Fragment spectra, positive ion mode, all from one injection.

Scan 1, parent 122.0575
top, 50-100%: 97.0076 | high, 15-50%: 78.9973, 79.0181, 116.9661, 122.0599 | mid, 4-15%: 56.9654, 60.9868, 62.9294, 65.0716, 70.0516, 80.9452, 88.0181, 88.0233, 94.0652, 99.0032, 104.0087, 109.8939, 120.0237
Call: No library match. No formula scored well. RT 0.6 min.

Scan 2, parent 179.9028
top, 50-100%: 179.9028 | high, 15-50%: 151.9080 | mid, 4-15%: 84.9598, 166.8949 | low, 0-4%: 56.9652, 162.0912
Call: Likely inorganic or metal-containing ion. (p = 0.65). RT 0.4 min.

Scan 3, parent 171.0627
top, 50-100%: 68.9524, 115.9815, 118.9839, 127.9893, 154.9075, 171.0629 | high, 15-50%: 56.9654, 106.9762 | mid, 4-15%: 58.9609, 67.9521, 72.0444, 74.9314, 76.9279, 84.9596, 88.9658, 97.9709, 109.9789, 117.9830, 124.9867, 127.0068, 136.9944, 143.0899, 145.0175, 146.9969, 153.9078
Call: Best ion formula, uncertain: C6H12NaO4+. May be an in-source fragment. Some main peaks are unassigned, so the spectrum may be mixed. RT 0.5 min.

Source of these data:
Source given for the study: environmental samples
Acquired on: Q Exactive
Method: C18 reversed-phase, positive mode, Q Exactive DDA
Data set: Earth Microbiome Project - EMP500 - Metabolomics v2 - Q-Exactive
